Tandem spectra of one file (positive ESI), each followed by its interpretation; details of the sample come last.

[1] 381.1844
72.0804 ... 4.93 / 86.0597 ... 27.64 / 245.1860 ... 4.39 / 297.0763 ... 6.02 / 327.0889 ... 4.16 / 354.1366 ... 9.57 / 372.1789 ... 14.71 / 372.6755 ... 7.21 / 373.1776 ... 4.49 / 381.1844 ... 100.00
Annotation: By mass alone: 86.0597 C4H8NO+, 72.0804 C4H10N+. Retention time: 3.8 min.

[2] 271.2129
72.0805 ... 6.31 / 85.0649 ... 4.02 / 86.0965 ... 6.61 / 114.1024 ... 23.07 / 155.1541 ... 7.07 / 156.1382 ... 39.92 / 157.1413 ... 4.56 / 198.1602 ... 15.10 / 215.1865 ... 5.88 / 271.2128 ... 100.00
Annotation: C13H27N4O2+; most likely C13H26N4O2 as [M+H]+. No structure assigned. Estimated probability 0.84. Retention time: 3.8 min.
Peak assignments: 72.0805: C4H10N+; 85.0649: C5H9O+; 86.0965: C5H12N+; 114.1024: C5H12N3+; 155.1541: C9H19N2+; 156.1382: C9H18NO+; 198.1602: C10H20N3O+ (loss of C3H7NO); 215.1865: C10H23N4O+ (loss of C3H4O); 271.2128: C13H27N4O2+ (precursor)

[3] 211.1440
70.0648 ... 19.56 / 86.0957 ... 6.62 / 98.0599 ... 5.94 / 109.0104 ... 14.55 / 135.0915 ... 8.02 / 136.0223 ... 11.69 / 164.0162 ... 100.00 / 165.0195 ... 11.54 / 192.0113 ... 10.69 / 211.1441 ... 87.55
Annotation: Composition C11H19N2O2+; not identified further. Retention time: 3.8 min.

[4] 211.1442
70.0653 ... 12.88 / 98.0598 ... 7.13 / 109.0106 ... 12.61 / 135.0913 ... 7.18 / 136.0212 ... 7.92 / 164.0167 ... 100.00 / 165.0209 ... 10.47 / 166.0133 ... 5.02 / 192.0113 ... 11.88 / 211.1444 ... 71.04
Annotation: Composition C11H19N2O2+; not identified further. Retention time: 3.9 min.

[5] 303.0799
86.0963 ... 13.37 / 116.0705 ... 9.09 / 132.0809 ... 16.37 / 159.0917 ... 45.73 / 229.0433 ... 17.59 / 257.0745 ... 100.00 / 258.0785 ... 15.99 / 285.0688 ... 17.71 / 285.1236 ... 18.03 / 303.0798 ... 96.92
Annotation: Mass differences fit H2O to 285.0688, CH2O2 to 257.0745. Candidate ion formulas, none certain: C15H15N2O3S+ (score 0.65, explains 70%). The first would be C15H14N2O3S as [M+H]+. If C15H15N2O3S+: main product ions: 285.0688 C15H13N2O2S+, 257.0745 C14H13N2OS+, 229.0433 C12H9N2OS+, 159.0917 C10H11N2+, 132.0809 C9H10N+, 116.0705 C5H10NO2+. Retention time: 3.9 min.

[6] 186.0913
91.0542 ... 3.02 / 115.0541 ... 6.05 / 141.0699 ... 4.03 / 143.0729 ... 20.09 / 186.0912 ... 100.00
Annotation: C12H12NO+; most likely C12H11NO as [M+H]+. No structure assigned. Estimated probability 0.72. Retention time: 3.9 min.
Peak assignments: 91.0542: C7H7+ (loss of C5H5NO); 115.0541: C9H7+ (loss of C3H5NO); 141.0699: C11H9+ (loss of CH3NO); 143.0729: C10H9N+•; 186.0912: C12H12NO+ (precursor)

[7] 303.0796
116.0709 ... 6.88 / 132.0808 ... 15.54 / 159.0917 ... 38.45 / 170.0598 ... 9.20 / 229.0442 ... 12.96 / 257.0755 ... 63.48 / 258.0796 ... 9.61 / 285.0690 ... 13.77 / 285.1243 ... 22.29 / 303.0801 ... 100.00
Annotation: Ion formula probably C15H15N2O3S+. A better scan would help confirm this. Retention time: 3.9 min.

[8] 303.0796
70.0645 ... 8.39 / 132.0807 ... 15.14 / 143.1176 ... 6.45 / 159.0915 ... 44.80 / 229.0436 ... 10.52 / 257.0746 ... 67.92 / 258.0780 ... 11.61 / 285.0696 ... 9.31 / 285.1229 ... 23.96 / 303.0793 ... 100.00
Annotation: C15H15N2O3S+; most likely C15H14N2O3S as [M+H]+. No structure assigned. A better scan would help confirm this. Estimated probability 0.72. Retention time: 3.9 min.
Peak assignments: 70.0645: C4H8N+; 132.0807: C9H10N+; 159.0915: C10H11N2+; 229.0436: C12H9N2OS+ (loss of C3H6O2); 257.0746: C14H13N2OS+ (loss of CH2O2); 285.0696: C15H13N2O2S+ (loss of H2O); 303.0793: C15H15N2O3S+ (precursor)

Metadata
Organism or sample type: Burkholderia cenocepacia
MS platform: impact II
Medium: synthetic CF sputum medium (SCFM2)
Strain: K56-2
Method: positive mode, impact II
Genotype: hmgA mutant (pyomelanin-producing)
Project: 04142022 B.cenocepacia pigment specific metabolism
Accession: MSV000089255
